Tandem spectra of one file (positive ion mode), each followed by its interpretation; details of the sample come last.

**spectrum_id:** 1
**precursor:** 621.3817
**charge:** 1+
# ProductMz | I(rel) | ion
149.0228 | 10 | C8H5O3+
166.0845 | 5 | 
207.0633 | 6 | 
273.0945 | 19 | C10H18NaO7+
273.1655 | 8 | 
313.1611 | 9 | C14H26NaO6+
331.1696 | 10 | 
331.2078 | 17 | C15H32NaO6+
371.2041 | 36 | C17H32NaO7+
389.2114 | 9 | 
389.2494 | 23 | C18H38NaO7+
391.1710 | 12 | 
429.2442 | 43 | C20H38NaO8+ (loss of C9H20O4)
430.2454 | 9 | 
447.2967 | 18 | 
461.1794 | 10 | 
487.2844 | 24 | 
505.3351 | 29 | 
507.1868 | 17 | 
545.3306 | 7 | 
563.3765 | 211 | 
564.3793 | 59 | 
565.3792 | 9 | 
616.3453 | 7 | 
621.3818 | 1000 | precursor
ID: Tentative composition C29H58NaO12+. Confidence 0.69. RT = 14.7 min.
Structure candidates for C29H58O12 [M+Na]+, most likely first: CC(O)COC(C)COC(C)COC(C)COC(C)COC(C)COC(C)COC(C)COC(C)COCC(=O)O (in silico): 9%; CC(CO)OCC(C)OCC(C)OCC(C)OCC(C)OCC(C)OCC(C)OCC(C)OCC(C)OCC(=O)O (in silico): 5%; other: 86%

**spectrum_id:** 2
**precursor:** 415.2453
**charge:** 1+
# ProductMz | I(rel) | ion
55.0541 | 153 | C4H7+
57.0697 | 190 | C4H9+
59.0489 | 23 | 
69.0697 | 29 | 
71.0490 | 99 | C4H7O+
73.0646 | 70 | C4H9O+
81.0697 | 64 | C6H9+
83.0854 | 196 | C6H11+
84.0888 | 15 | 
89.0594 | 26 | 
98.9840 | 451 | H4O4P+
99.0804 | 31 | 
101.0959 | 293 | C6H13O+
102.0990 | 16 | 
116.9947 | 33 | 
117.0908 | 31 | 
124.9998 | 272 | C2H6O4P+
140.9947 | 12 | 
142.1225 | 22 | 
143.0104 | 1000 | C2H8O5P+
144.0141 | 24 | 
151.0157 | 16 | 
153.0315 | 15 | 
155.0105 | 100 | C3H8O5P+
169.0260 | 43 | C4H10O5P+
185.1150 | 13 | 
187.0367 | 48 | C4H12O6P+
197.0574 | 102 | C6H14O5P+
199.0731 | 461 | C6H16O5P+
200.0768 | 32 | 
225.0888 | 16 | 
243.0993 | 333 | C8H20O6P+ (loss of C10H20O2)
244.1028 | 26 | 
254.0997 | 14 | 
297.1463 | 52 | C12H26O6P+ (loss of C6H14O2)
299.1624 | 16 | 
ID: Ion C18H40O8P+, likely [M+H]+ of C18H39O8P; structure open. Class: Organic phosphoric acids and derivatives. Confidence 0.99. RT = 14.9 min.
Structure candidates for C18H39O8P [M+H]+, most likely first: bis(2-butoxyethyl) 2-(3-hydroxybutoxy)ethyl phosphate, CCCCOCCOP(=O)(OCCOCCCC)OCCOCCC(C)O: 30%; bis(2-butoxyethyl) 2-(2-hydroxybutoxy)ethyl phosphate, CCCCOCCOP(=O)(OCCOCCCC)OCCOCC(O)CC (in silico): 6%; bis(2-butoxyethyl) 2-(4-hydroxybutoxy)ethyl phosphate, CCCCOCCOP(=O)(OCCOCCCC)OCCOCCCCO: 5%; bis(2-butoxyethyl) 2-(1-hydroxybutoxy)ethyl phosphate, CCCCOCCOP(=O)(OCCOCCCC)OCCOC(O)CCC: 5%; other: 54%

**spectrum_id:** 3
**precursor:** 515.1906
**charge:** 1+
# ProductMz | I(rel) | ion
69.0697 | 75 | C5H9+
121.0287 | 13 | 
131.0494 | 11 | 
133.0282 | 20 | 
149.0233 | 954 | C8H5O3+
150.0267 | 57 | 
175.0390 | 107 | C10H7O3+
177.0546 | 32 | 
187.0752 | 12 | 
189.0544 | 32 | 
193.0496 | 873 | C10H9O4+
194.0527 | 65 | 
199.0753 | 71 | C13H11O2+
217.0860 | 245 | C13H13O3+
218.0891 | 27 | 
219.0651 | 38 | 
237.0758 | 114 | C12H13O5+
261.1122 | 68 | C15H17O4+
263.0910 | 18 | 
305.1384 | 12 | 
341.0656 | 631 | C18H13O7+ (loss of C9H18O3)
342.0691 | 93 | 
343.0820 | 20 | 
359.0762 | 462 | C18H15O8+ (loss of C9H16O2)
360.0795 | 78 | 
385.0919 | 1000 | C20H17O8+ (loss of C7H14O2)
386.0952 | 175 | 
429.1180 | 483 | C22H21O9+ (loss of C5H10O)
430.1213 | 103 | 
ID: Tentative composition C27H31O10+. Confidence 0.55. RT = 14.5 min

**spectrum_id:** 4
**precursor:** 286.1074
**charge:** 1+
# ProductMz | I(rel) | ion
88.8716 | 22 | 
151.1127 | 21 | 
160.1122 | 31 | 
163.8157 | 21 | 
216.1385 | 55 | 
250.1281 | 24 | 
264.0776 | 23 | 
268.0970 | 495 | C16H14NO3+ (loss of H2O)
268.1720 | 38 | 
271.1469 | 29 | 
286.1070 | 1000 | precursor
ID: Ion C16H16NO4+, likely [M+H]+ of C16H15NO4; structure open. A better scan would help confirm this. Confidence 0.78. RT = 15.7 min.
Structure candidates for C16H15NO4 [M+H]+, most likely first: Coumarin 343, O=C(O)c1cc2cc3c4c(c2oc1=O)CCCN4CCC3: 40%; other: 60%

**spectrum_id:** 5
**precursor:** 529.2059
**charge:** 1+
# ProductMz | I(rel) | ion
69.0696 | 32 | 
87.0438 | 37 | 
133.0282 | 36 | 
143.0491 | 18 | 
149.0232 | 1000 | C8H5O3+
150.0265 | 14 | 
167.0337 | 16 | 
171.0438 | 52 | C11H7O2+
189.0545 | 292 | C11H9O3+
193.0494 | 205 | C10H9O4+
199.0754 | 44 | C13H11O2+
207.0650 | 66 | C11H11O4+
217.0858 | 182 | C13H13O3+
233.0805 | 72 | C13H13O4+
251.0918 | 18 | 
253.1068 | 133 | C13H17O5+
255.0860 | 13 | 
261.1119 | 44 | C15H17O4+
279.1222 | 40 | C15H19O5+
341.0654 | 303 | C18H13O7+ (loss of C10H20O3)
342.0684 | 13 | 
359.0757 | 28 | 
369.0957 | 15 | 
381.0981 | 11 | 
385.0917 | 84 | C20H17O8+ (loss of C8H16O2)
403.1029 | 11 | 
427.1393 | 13 | 
443.1341 | 16 | 
ID: Tentative composition C28H33O10+. Confidence 0.75. RT = 15.4 min

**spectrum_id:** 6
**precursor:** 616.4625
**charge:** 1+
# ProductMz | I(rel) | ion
57.0333 | 65 | C3H5O+
59.0489 | 1000 | C3H7O+
87.0439 | 30 | 
97.0648 | 26 | 
99.0802 | 51 | C6H11O+
101.0962 | 31 | 
115.0753 | 132 | C6H11O2+
117.0909 | 525 | C6H13O2+
127.1252 | 15 | 
137.0360 | 15 | 
149.0237 | 17 | 
175.1331 | 68 | C9H19O3+
211.8923 | 15 | 
233.1735 | 23 | 
268.0846 | 15 | 
ID: Likely PPG (10), CC(O)COC(C)COC(C)COC(C)COC(C)COC(C)COC(C)COC(C)COC(C)COC(C)CO (C30H62O11, [M+NH4]+). Class: Organooxygen compounds. Confidence 0.81. RT = 15.6 min.
Structure candidates for C30H62O11 [M+NH4]+, most likely first: PPG (10), CC(O)COC(C)COC(C)COC(C)COC(C)COC(C)COC(C)COC(C)COC(C)COC(C)CO: 81%; CC(O)COC(C)COC(C)COC(C)COC(C)COCC(C)OCC(C)OCC(C)OCC(C)OCC(C)O: 6%; other: 13%

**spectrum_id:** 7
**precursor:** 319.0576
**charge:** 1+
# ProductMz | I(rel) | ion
72.0442 | 75 | C3H6NO+
80.0468 | 11 | 
94.0625 | 32 | 
95.0703 | 32 | 
100.0754 | 395 | C5H10NO+
101.0787 | 11 | 
116.0527 | 30 | 
154.0297 | 77 | C5H9NNaOS+ (loss of C5H11NOS2)
155.0375 | 121 | 
155.0543 | 20 | 
187.0095 | 1000 | 
188.0174 | 130 | C5H11NNaOS2+ (loss of C5H9NOS)
205.0204 | 19 | 
218.9807 | 21 | 
248.0204 | 18 | 
255.1137 | 170 | C10H20N2NaO2S+ (loss of S2)
319.0578 | 680 | precursor
ID: Ion C10H20N2NaO2S3+, likely [M+Na]+ of C10H20N2O2S3; structure open. Confidence 0.80. RT = 15.1 min.
Structure candidates for C10H20N2O2S3 [M+Na]+, most likely first: CCN(CC)C(=O)SSSC(=O)N(CC)CC (in silico): 20%; other: 80%

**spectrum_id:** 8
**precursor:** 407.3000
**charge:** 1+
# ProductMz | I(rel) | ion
57.0333 | 1000 | C3H5O+
58.0368 | 16 | 
59.0490 | 680 | C3H7O+
60.9536 | 19 | 
65.9668 | 18 | 
69.0701 | 70 | C5H9+
69.9309 | 17 | 
75.0439 | 72 | C3H7O2+
81.0697 | 229 | C6H9+
87.8795 | 19 | 
97.0644 | 148 | C6H9O+
98.9153 | 19 | 
99.0803 | 334 | C6H11O+
101.0960 | 43 | C6H13O+
107.0852 | 20 | 
109.0838 | 19 | 
111.0805 | 23 | 
115.0752 | 384 | C6H11O2+
117.0910 | 127 | C6H13O2+
121.1016 | 33 | 
143.0865 | 33 | 
147.0809 | 21 | 
149.0236 | 94 | 
157.1223 | 295 | C9H17O2+
159.1167 | 42 | C12H15+
161.0967 | 21 | 
193.0503 | 92 | 
199.1126 | 34 | 
207.0655 | 19 | 
217.0847 | 26 | 
221.7992 | 21 | 
235.0965 | 30 | 
247.1487 | 28 | 
349.1988 | 34 | 
383.1128 | 19 | 
387.2143 | 20 | 
ID: [M+H]+ of C21H42O7; best candidate, uncertain: C=CCOCC(C)OCC(C)OCC(C)OCC(C)OCC(C)OCC(C)O. Class: Organooxygen compounds. Confidence 0.54. RT = 15.4 min.
Structure candidates for C21H42O7 [M+H]+, most likely first: C=CCOCC(C)OCC(C)OCC(C)OCC(C)OCC(C)OCC(C)O: 54%; other: 46%

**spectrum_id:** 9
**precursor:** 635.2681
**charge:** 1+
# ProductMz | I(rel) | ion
138.9999 | 81 | C4H4NaO4+
139.0731 | 35 | 
149.0233 | 260 | C8H5O3+
150.0262 | 47 | 
157.0834 | 153 | C6H14NaO3+
189.0549 | 107 | C11H9O3+
190.0570 | 29 | 
193.0493 | 142 | C10H9O4+
194.0530 | 40 | 
207.0649 | 86 | C11H11O4+
237.0733 | 109 | C10H14NaO5+
255.0840 | 1000 | C10H16NaO6+
256.0870 | 93 | 
287.1445 | 25 | 
295.1167 | 53 | C15H19O6+
296.1217 | 35 | 
305.0995 | 231 | C14H18NaO6+
306.1015 | 33 | 
323.1493 | 53 | C17H23O6+
324.1508 | 26 | 
341.0674 | 55 | 
342.0680 | 25 | 
345.1852 | 24 | 
353.1568 | 371 | C16H26NaO7+
354.1587 | 54 | 
403.1014 | 141 | 
403.1728 | 416 | C20H28NaO7+
404.1012 | 22 | 
404.1766 | 94 | 
421.1835 | 305 | C20H30NaO8+
422.1866 | 60 | 
519.1838 | 375 | C24H32NaO11+ (loss of C6H12O2)
520.1867 | 93 | 
563.3754 | 285 | 
564.3783 | 69 | 
635.2698 | 148 | precursor
ID: Tentative composition C30H44NaO13+. Confidence 0.59. RT = 15.9 min

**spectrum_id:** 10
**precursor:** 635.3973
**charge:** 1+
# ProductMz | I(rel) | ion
157.0835 | 21 | 
229.1049 | 17 | 
255.0839 | 135 | 
273.1664 | 32 | 
287.1465 | 76 | C12H24NaO6+
288.1495 | 11 | 
305.1000 | 23 | 
331.2092 | 61 | C15H32NaO6+
345.1885 | 104 | C15H30NaO7+
346.1922 | 17 | 
353.1564 | 42 | 
371.2409 | 23 | 
385.2206 | 13 | 
389.2505 | 39 | 
403.1010 | 23 | 
403.1731 | 51 | 
403.2299 | 67 | C18H36NaO8+
404.2354 | 13 | 
421.1831 | 54 | 
422.1855 | 14 | 
429.2820 | 22 | 
443.2567 | 14 | 
447.2922 | 19 | 
461.2712 | 34 | 
505.3344 | 21 | 
519.1826 | 71 | 
519.3137 | 13 | 
520.1853 | 21 | 
545.3682 | 10 | 
563.3761 | 1000 | C27H56NaO10+ (loss of C3H4O2)
564.3795 | 269 | 
565.3841 | 14 | 
635.3971 | 611 | precursor
ID: Ion C30H60NaO12+, likely [M+Na]+ of C30H60O12; structure open. A better scan would help confirm this. Confidence 0.89. RT = 15.5 min

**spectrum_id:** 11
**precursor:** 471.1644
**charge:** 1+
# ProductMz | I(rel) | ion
69.0697 | 58 | C5H9+
149.0233 | 1000 | C8H5O3+
150.0266 | 66 | 
167.0339 | 11 | 
175.0390 | 12 | 
193.0495 | 301 | C10H9O4+
194.0527 | 23 | 
199.0753 | 49 | C13H11O2+
217.0859 | 266 | C13H13O3+
218.0893 | 32 | 
255.0863 | 11 | 
261.1121 | 76 | C15H17O4+
262.1157 | 11 | 
341.0656 | 296 | C18H13O7+ (loss of C7H14O2)
342.0687 | 47 | 
359.0760 | 81 | C18H15O8+ (loss of C7H12O)
360.0790 | 12 | 
385.0918 | 58 | C20H17O8+ (loss of C5H10O)
386.0949 | 10 | 
427.1376 | 11 | 
471.1649 | 34 | precursor
ID: Tentative composition C25H27O9+. May be an in-source fragment. Confidence 0.66. RT = 14.9 min

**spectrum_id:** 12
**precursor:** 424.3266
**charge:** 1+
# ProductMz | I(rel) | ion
57.0333 | 1000 | C3H5O+
59.0489 | 418 | C3H7O+
75.0435 | 52 | C3H7O2+
76.1012 | 22 | 
81.0695 | 180 | C6H9+
97.0648 | 108 | C6H9O+
99.0802 | 409 | C6H11O+
101.0951 | 44 | C6H13O+
115.0751 | 655 | C6H11O2+
117.0912 | 148 | C6H13O2+
150.9128 | 24 | 
157.1222 | 880 | C9H17O2+
226.0180 | 24 | 
272.9281 | 24 | 
280.7607 | 26 | 
382.7387 | 23 | 
385.7473 | 36 | 
ID: [M+NH4]+ of C21H42O7; best candidate, uncertain: C=CCOCC(C)OCC(C)OCC(C)OCC(C)OCC(C)OCC(C)O. Class: Organooxygen compounds. Confidence 0.62. RT = 15.3 min.
Structure candidates for C21H42O7 [M+NH4]+, most likely first: C=CCOCC(C)OCC(C)OCC(C)OCC(C)OCC(C)OCC(C)O: 62%; C=CCOC(C)COC(C)COC(C)COC(C)COC(C)COC(C)CO (in silico): 3%; other: 35%

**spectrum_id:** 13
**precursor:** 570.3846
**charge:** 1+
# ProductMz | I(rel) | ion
59.0489 | 448 | C3H7O+
69.0695 | 12 | 
83.0487 | 12 | 
85.0647 | 20 | 
91.0481 | 11 | 
97.0645 | 28 | 
99.0803 | 13 | 
100.0752 | 14 | 
101.0955 | 12 | 
103.0751 | 139 | C5H11O2+
115.0751 | 136 | C6H11O2+
117.0905 | 60 | C6H13O2+
129.0540 | 20 | 
131.0701 | 1000 | C6H11O3+
139.0970 | 11 | 
149.0238 | 39 | 
171.1018 | 14 | 
193.0493 | 20 | 
203.1272 | 14 | 
207.0651 | 31 | 
217.0862 | 13 | 
303.1808 | 14 | 
438.4217 | 13 | 
ID: Tentative composition C27H56NO11+. Confidence 0.76. RT = 14.8 min

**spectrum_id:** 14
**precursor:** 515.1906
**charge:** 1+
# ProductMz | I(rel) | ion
69.0696 | 38 | 
121.0281 | 14 | 
149.0232 | 1000 | C8H5O3+
150.0266 | 46 | 
167.0337 | 13 | 
175.0384 | 12 | 
191.0703 | 13 | 
193.0494 | 318 | C10H9O4+
194.0525 | 19 | 
199.0751 | 17 | 
217.0858 | 249 | C13H13O3+
218.0893 | 19 | 
253.1070 | 17 | 
261.1121 | 76 | C15H17O4+
341.0655 | 98 | C18H13O7+ (loss of C9H18O3)
342.0675 | 11 | 
359.0760 | 65 | C18H15O8+ (loss of C9H16O2)
385.0916 | 22 | 
427.1388 | 50 | C23H23O8+ (loss of C4H8O2)
ID: Tentative composition C27H31O10+. Confidence 0.57. RT = 15.0 min

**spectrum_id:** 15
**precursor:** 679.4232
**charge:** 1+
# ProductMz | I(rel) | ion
70.9000 | 7 | 
149.0230 | 31 | C8H5O3+
193.0486 | 11 | C10H9O4+
244.8531 | 7 | 
313.1605 | 15 | 
331.1726 | 9 | C14H28NaO7+
331.2076 | 17 | C15H32NaO6+
371.2039 | 43 | C17H32NaO7+
371.2415 | 8 | C20H35O6+
373.3951 | 7 | 
389.2114 | 15 | 
389.2493 | 18 | C18H38NaO7+
429.2434 | 55 | 
430.2470 | 13 | 
447.2903 | 18 | 
487.2880 | 37 | C23H44NaO9+ (loss of C9H20O4)
505.3320 | 13 | 
516.7252 | 7 | 
563.3766 | 35 | 
599.3303 | 11 | 
607.3834 | 9 | 
621.4186 | 168 | 
622.4195 | 52 | 
679.4235 | 1000 | precursor
ID: Tentative composition C32H64NaO13+. Confidence 0.69. RT = 15.8 min.
Structure candidates for C32H64O13 [M+Na]+, most likely first: CC(O)COC(C)COC(C)COC(C)COC(C)COC(C)COC(C)COC(C)COC(C)COC(C)COCC(=O)O (in silico): 14%; other: 86%

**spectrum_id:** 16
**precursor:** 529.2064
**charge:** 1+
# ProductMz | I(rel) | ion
69.0696 | 49 | C5H9+
133.0283 | 32 | 
143.0488 | 20 | 
149.0232 | 1000 | C8H5O3+
150.0266 | 48 | 
167.0339 | 12 | 
171.0441 | 25 | 
177.0547 | 13 | 
189.0545 | 229 | C11H9O3+
190.0577 | 16 | 
193.0494 | 266 | C10H9O4+
194.0521 | 15 | 
199.0750 | 33 | 
207.0648 | 24 | 
217.0858 | 254 | C13H13O3+
218.0891 | 22 | 
253.1065 | 12 | 
255.0861 | 69 | C12H15O6+
261.1119 | 56 | C15H17O4+
341.0654 | 221 | C18H13O7+ (loss of C10H20O3)
342.0688 | 28 | 
359.0761 | 33 | 
385.0911 | 44 | C20H17O8+ (loss of C8H16O2)
385.1291 | 25 | 
427.1385 | 43 | C23H23O8+ (loss of C5H10O2)
ID: Tentative composition C28H33O10+. Confidence 0.75. RT = 15.7 min

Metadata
Source given for the study: environmental samples
Acquired on: Q Exactive
Preparation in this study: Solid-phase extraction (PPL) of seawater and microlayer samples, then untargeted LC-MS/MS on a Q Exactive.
Extract: solid-phase extraction (PPL)
Setting: seaspray mesocosm
Material: filter
Dataset: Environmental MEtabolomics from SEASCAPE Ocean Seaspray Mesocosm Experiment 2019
